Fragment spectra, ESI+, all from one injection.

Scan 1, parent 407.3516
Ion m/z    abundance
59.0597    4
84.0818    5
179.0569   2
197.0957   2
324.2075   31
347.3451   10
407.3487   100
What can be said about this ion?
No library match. No confident formula. Low-mass fragments fit 84.0818 C5H10N+, 59.0597 C2H7N2+. Retention 3.8 min.

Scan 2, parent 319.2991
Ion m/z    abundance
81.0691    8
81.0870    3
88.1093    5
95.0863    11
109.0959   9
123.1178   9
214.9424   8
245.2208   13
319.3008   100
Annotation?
Tentative composition C22H39O+. This ion alone may not settle the call. Retention 3.8 min.

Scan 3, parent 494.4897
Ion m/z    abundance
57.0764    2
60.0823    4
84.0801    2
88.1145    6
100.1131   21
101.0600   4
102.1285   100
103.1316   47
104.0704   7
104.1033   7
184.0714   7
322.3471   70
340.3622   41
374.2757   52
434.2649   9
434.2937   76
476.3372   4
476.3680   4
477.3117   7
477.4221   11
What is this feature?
Tentative composition C32H64NO2+. A better scan would help confirm this. Retention 3.8 min.

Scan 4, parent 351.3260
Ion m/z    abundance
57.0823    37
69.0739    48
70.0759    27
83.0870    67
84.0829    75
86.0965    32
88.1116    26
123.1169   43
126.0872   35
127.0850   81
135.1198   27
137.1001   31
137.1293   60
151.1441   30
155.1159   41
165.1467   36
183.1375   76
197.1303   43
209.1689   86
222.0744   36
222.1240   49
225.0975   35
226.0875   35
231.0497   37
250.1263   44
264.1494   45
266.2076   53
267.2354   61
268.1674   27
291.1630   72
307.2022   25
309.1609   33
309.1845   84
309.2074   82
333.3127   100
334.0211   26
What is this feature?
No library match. No confident formula. Low-mass fragments fit 123.1169 C9H15+, 88.1116 C5H14N+, 86.0965 C5H12N+, 83.0870 C6H11+. Retention 4.3 min.

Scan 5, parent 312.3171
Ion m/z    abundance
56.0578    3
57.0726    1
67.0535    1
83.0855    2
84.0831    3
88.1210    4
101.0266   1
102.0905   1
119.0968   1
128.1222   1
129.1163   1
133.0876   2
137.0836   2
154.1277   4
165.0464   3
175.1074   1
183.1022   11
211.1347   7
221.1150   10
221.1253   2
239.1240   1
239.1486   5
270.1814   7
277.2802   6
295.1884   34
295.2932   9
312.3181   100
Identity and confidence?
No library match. No confident formula. Mass differences fit H2O + NH3 to 277.2802. Low-mass fragments fit 83.0855 C6H11+. Retention 3.6 min.

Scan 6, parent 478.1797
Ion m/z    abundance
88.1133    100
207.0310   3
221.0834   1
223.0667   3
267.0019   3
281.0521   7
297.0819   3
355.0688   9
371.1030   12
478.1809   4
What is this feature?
Likely siloxane background ion. A better scan would help confirm this. Retention 4.5 min.

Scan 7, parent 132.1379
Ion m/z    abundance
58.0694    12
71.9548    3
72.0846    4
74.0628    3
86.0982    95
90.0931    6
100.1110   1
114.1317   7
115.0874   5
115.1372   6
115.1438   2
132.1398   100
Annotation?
Tentative composition C7H18NO+. A better scan would help confirm this. Much of the strong signal is not assigned to this ion. Retention 3.7 min.

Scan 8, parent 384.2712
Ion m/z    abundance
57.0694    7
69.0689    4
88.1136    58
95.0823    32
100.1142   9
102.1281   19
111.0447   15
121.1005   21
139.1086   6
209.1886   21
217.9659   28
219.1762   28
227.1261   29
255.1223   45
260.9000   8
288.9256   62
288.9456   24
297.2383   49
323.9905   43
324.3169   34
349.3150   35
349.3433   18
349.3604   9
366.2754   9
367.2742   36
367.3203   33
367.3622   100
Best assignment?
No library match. No confident formula. Low-mass fragments fit 102.1281 C6H16N+, 88.1136 C5H14N+, 57.0694 C4H9+. Retention 4.0 min.

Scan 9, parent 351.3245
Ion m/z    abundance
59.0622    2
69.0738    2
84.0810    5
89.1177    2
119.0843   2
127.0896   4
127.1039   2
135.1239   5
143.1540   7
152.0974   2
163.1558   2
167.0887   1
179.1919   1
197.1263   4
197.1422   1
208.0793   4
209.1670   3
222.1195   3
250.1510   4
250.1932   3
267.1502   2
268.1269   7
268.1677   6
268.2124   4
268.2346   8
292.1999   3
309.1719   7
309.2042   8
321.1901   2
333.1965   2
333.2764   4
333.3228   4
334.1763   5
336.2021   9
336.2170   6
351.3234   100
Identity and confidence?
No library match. No confident formula. Low-mass fragments fit 143.1540 C8H19N2+, 84.0810 C5H10N+. Retention 3.7 min.

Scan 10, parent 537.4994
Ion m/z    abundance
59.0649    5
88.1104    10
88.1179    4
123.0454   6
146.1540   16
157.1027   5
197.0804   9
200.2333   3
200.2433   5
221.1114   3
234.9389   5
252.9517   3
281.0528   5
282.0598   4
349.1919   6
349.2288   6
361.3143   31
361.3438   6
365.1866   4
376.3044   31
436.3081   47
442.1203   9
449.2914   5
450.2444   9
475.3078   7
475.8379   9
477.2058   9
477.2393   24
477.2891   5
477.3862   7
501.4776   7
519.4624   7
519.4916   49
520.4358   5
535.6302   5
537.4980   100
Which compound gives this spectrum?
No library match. No confident formula. Mass differences fit H2O to 519.4916, 2 H2O to 501.4776. Low-mass fragments fit 157.1027 C12H13+, 146.1540 C8H20NO+, 123.0454 C7H7O2+. Retention 4.4 min.

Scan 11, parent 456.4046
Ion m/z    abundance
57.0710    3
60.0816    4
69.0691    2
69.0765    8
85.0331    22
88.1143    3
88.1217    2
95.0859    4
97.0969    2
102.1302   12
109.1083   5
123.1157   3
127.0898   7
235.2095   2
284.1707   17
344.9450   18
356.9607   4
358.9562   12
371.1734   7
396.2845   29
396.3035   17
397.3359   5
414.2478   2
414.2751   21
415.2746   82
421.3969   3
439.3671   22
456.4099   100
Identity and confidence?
Tentative composition C27H54NO4+. Retention 3.5 min.

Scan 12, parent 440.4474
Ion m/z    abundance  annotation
55.0548    1
57.0708    2
69.0698    3
71.0846    2
83.0872    1
88.1138    28
95.0855    1
97.1023    3
99.0053    2
100.1137   3
102.1296   4
103.1324   3
109.1007   4
125.1293   3
180.9804   2
191.1817   2
210.1320   2
219.2082   1
277.2824   4
279.2673   1
295.2914   1
295.3098   2
320.0711   2
353.2020   2
353.2256   3
377.2913   2
377.3769   3
380.2685   3
387.4162   2
397.2990   1
399.2566   1
405.3587   2
423.3036   1
423.3316   10
423.4235   100        C28H55O2+ (NH3 lost)
440.4529   46         C28H58NO2+ precursor
Best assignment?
Tentative composition C28H58NO2+. A better scan would help confirm this. Retention 4.7 min.

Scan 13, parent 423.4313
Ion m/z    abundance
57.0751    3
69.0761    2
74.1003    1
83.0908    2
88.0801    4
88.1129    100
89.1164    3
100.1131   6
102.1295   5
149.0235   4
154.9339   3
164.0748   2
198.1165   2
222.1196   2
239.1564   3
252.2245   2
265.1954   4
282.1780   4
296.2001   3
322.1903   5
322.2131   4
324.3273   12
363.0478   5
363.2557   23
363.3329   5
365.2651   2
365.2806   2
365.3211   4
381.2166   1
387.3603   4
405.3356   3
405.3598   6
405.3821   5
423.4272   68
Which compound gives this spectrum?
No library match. Ranked ion formulas (unconfirmed): C27H55N2O+ (30% of fragment height). Low-mass fragments fit 100.1131 C6H14N+, 88.1129 C5H14N+. Retention 3.8 min.

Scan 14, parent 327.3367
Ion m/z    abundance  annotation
55.0571    2
57.0726    1
69.0712    2
81.0715    2
83.0859    2
88.1152    1
97.1025    2
98.9855    6
121.1022   2
135.1183   3
137.1339   1
139.1139   2
149.1324   3
152.0623   2
167.1423   1
174.9929   5
191.1798   1
215.0207   2
226.2135   1
228.0954   2
233.0414   1
250.9973   3
254.2514   1
268.3039   1
275.2746   8
293.2849   12
309.2080   1
309.3202   1
310.1769   1
310.3105   100        C20H40NO+ (NH3 lost)
327.3388   1          C20H43N2O+ precursor
Which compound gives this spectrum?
Ion C20H43N2O+, likely [M+H]+ of C20H42N2O; structure open. Retention 3.6 min.
Candidates for C20H42N2O [M+H]+, with the chance of each: NCCCCCCCCCCCCCCCCCCCC(N)=O (in silico), p=15% | N-(2-aminoethyl)octadecanamide, CCCCCCCCCCCCCCCCCC(=O)NCCN, p=6% | none of these, p=79%

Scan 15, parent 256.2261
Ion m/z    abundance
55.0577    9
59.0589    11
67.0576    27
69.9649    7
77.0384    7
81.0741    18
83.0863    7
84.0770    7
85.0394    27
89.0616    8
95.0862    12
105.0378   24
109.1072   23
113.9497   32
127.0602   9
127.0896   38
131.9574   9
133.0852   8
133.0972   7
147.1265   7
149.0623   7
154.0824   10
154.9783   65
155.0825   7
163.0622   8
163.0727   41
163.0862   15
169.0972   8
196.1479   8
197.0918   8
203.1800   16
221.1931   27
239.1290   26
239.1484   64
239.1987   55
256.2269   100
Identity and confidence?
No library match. No confident formula. Low-mass fragments fit 95.0862 C7H11+, 83.0863 C6H11+. Retention 3.9 min.

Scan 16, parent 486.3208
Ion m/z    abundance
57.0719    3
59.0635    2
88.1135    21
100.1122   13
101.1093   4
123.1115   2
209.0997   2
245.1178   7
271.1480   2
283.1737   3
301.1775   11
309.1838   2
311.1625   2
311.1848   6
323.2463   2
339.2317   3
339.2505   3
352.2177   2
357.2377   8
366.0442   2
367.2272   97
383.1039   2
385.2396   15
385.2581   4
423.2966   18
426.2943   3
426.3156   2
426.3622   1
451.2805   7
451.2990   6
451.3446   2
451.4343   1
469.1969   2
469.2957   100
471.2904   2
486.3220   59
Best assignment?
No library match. Ranked ion formulas (unconfirmed): C24H44N3O7+ (91% of fragment height). Mass differences fit NH3 to 469.2957. Low-mass fragments fit 100.1122 C6H14N+, 88.1135 C5H14N+. Retention 3.4 min.

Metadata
Organism or sample type: Mus musculus
Study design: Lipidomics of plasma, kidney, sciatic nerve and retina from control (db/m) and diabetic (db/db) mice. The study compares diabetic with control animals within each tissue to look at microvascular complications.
Sample: genotype: db/m; health: control; material: plasma; enos background: +/+
Dataset: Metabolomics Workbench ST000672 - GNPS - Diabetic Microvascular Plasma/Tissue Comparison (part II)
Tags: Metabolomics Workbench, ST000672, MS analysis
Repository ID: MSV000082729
